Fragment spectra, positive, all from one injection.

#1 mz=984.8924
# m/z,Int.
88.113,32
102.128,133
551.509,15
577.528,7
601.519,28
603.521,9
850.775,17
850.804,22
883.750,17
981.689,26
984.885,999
Low-mass fragments fit 102.128 C6H16N+, 88.113 C5H14N+. RT = 10.5 min

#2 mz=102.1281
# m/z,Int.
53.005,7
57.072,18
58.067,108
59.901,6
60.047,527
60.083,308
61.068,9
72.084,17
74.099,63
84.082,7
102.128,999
Ion formula probably C6H16N+. RT = 11.5 min

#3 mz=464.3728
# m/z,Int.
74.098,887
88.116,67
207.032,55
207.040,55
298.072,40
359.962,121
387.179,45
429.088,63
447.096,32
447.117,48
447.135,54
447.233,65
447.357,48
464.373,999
Ion formula probably C28H50NO4+. This scan alone may not settle the call. RT = 11.5 min

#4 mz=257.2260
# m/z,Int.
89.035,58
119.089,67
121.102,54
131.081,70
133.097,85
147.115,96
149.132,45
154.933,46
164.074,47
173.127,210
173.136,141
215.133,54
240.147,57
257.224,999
Low-mass fragments fit 149.132 C11H17+, 121.102 C9H13+. RT = 11.0 min

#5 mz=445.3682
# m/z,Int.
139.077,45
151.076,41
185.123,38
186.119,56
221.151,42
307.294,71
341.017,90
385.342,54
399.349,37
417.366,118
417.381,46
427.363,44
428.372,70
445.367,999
Ion formula probably C29H49O3+. This spectrum alone may not be enough to confirm it. RT = 11.4 min

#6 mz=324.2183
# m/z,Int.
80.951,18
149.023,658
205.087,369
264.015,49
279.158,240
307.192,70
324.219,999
Precursor loses NH3 to 307.192. Ranked ion formulas (unconfirmed): C18H30NO4+ (score 0.18, explains 62%). RT = 11.5 min

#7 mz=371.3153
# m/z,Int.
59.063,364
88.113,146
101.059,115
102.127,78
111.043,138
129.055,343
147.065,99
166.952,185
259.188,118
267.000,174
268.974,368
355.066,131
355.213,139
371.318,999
Ion formula probably C22H43O4+. This spectrum alone may not be enough to confirm it. RT = 12.3 min

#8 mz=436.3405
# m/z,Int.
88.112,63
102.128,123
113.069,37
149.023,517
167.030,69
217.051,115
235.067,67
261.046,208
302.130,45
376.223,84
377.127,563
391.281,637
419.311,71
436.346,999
Low-mass fragments fit 102.128 C6H16N+, 88.112 C5H14N+. RT = 11.4 min

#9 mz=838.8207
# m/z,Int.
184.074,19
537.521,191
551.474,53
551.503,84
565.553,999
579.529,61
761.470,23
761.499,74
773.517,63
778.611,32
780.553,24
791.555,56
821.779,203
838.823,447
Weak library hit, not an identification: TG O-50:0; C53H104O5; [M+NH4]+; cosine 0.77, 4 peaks. RT = 11.2 min

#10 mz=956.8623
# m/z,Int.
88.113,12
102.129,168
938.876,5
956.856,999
Ion formula probably C61H114NO6+. Class: Glycerolipids. RT = 10.3 min

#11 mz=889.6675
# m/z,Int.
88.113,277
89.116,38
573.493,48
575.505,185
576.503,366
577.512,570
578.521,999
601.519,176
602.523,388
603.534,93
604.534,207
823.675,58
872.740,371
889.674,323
Ion formula probably C55H94KO6+. RT = 9.9 min.
Assigned peaks: m/z 575.505 C37H67O4+ | m/z 576.503 C39H69K+• | m/z 577.512 C39H70K+ | m/z 578.521 C39H71K+• | m/z 601.519 C39H69O4+ | m/z 602.523 C39H70O4+• | m/z 603.534 C39H71O4+ | m/z 604.534 C41H73K+• | m/z 889.674 precursor

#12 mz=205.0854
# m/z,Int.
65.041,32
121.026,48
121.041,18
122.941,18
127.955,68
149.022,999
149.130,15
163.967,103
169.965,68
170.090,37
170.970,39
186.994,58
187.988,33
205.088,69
Likely Monobutyl phthalate, CCCCOC(=O)c1ccccc1C(=O)O or a close isomer (C12H14O4, [M+H-H2O]+). Class: Benzene and substituted derivatives. RT = 11.3 min.
Assigned peaks: m/z 149.022 C8H5O3+ (loss of C4H8) | m/z 205.088 precursor
Chance of each structure for C12H14O4 [M+H-H2O]+: 39% Monobutyl phthalate, CCCCOC(=O)c1ccccc1C(=O)O | 61% something else

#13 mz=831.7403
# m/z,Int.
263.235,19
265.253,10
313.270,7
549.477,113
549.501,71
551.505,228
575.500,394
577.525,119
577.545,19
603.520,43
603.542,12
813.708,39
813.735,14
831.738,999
Ion formula probably C53H99O6+. RT = 10.4 min.
Assigned peaks: m/z 263.235 C18H31O+ | m/z 551.505 C35H67O4+ | m/z 575.500 C37H67O4+ | m/z 831.738 precursor

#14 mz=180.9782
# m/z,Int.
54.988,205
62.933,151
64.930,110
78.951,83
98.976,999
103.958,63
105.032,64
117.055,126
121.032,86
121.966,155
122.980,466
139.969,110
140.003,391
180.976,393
Reads as inorganic or metal-containing ion. RT = 11.4 min

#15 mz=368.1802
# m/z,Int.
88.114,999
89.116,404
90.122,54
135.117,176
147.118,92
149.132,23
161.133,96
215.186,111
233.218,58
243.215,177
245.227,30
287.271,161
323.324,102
Low-mass fragments fit 161.133 C12H17+, 135.117 C10H15+. RT = 11.0 min

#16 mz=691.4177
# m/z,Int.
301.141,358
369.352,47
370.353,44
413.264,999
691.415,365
Ion formula probably C40H60NaO8+. RT = 11.4 min.
Assigned peaks: m/z 369.352 C27H45+ | m/z 413.264 C24H38NaO4+ | m/z 691.415 precursor

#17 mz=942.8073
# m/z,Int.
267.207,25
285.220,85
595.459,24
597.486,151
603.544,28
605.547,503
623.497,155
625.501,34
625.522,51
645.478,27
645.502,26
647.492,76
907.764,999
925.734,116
Ion formula probably C59H108NO7+. RT = 9.7 min

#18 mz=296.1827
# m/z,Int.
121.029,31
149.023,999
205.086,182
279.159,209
Likely Dibutyl phthalate, CCCCOC(=O)c1ccccc1C(=O)OCCCC or a close isomer (C16H22O4, [M+NH4]+). RT = 12.4 min.
Assigned peaks: m/z 149.023 C8H5O3+ | m/z 279.159 C16H23O4+ (loss of NH3)
Chance of each structure for C16H22O4 [M+NH4]+: 45% Dibutyl phthalate, CCCCOC(=O)c1ccccc1C(=O)OCCCC | 3% Diisobutyl phthalate, CC(C)COC(=O)c1ccccc1C(=O)OCC(C)C | 52% something else

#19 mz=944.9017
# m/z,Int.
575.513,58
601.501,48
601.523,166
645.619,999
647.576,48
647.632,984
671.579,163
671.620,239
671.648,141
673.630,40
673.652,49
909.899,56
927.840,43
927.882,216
Ion formula probably C61H118NO5+. Another ion of the same compound would help confirm this. RT = 11.5 min.
Assigned peaks: m/z 645.619 C43H81O3+ | m/z 647.632 C43H83O3+ | m/z 671.620 C44H81NO3+• | m/z 673.652 C45H85O3+

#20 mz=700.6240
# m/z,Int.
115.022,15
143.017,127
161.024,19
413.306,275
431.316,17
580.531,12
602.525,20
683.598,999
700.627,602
Tentatively octadecyl 3-(3-octadecoxy-3-oxopropyl)sulfanylpropanoate, CCCCCCCCCCCCCCCCCCOC(=O)CCSCCC(=O)OCCCCCCCCCCCCCCCCCC or a related isomer (C42H82O4S, [M+NH4]+). RT = 10.0 min.
Assigned peaks: m/z 143.017 C6H7O2S+ | m/z 683.598 C42H83O4S+ (loss of NH3) | m/z 700.627 precursor
Chance of each structure for C42H82O4S [M+NH4]+: 52% octadecyl 3-(3-octadecoxy-3-oxopropyl)sulfanylpropanoate, CCCCCCCCCCCCCCCCCCOC(=O)CCSCCC(=O)OCCCCCCCCCCCCCCCCCC | 11% CC(C)CCCCCCCCCCCCCCCOC(=O)CCSCCC(=O)OCCCCCCCCCCCCCCCC(C)C | 37% something else

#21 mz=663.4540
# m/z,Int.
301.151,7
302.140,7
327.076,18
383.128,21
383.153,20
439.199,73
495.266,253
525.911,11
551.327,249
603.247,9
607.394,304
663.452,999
Likely Tris(2,4-di-tert-butylphenyl)phosphate, CC(C)(C)c1ccc(OP(=O)(Oc2ccc(C(C)(C)C)cc2C(C)(C)C)Oc2ccc(C(C)(C)C)cc2C(C)(C)C)c(C(C)(C)C)c1 or a close isomer (C42H63O4P, [M+H]+). Class: Organic phosphoric acids and derivatives. RT = 11.7 min.
Assigned peaks: m/z 327.076 C18H16O4P+ | m/z 495.266 C30H40O4P+ | m/z 551.327 C34H48O4P+ | m/z 607.394 C38H56O4P+ (loss of C4H8) | m/z 663.452 precursor
Chance of each structure for C42H63O4P [M+H]+: 39% Tris(2,4-di-tert-butylphenyl)phosphate, CC(C)(C)c1ccc(OP(=O)(Oc2ccc(C(C)(C)C)cc2C(C)(C)C)Oc2ccc(C(C)(C)C)cc2C(C)(C)C)c(C(C)(C)C)c1 | 4% tris(3,5-ditert-butylphenyl) phosphate, CC(C)(C)c1cc(OP(=O)(Oc2cc(C(C)(C)C)cc(C(C)(C)C)c2)Oc2cc(C(C)(C)C)cc(C(C)(C)C)c2)cc(C(C)(C)C)c1 | 57% something else

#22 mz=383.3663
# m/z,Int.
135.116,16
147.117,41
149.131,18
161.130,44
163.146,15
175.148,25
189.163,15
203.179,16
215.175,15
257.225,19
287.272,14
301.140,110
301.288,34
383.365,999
The ion is C28H47+. RT = 11.1 min

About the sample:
Run details: method: positive mode QTOF; run type: pooled QC
Data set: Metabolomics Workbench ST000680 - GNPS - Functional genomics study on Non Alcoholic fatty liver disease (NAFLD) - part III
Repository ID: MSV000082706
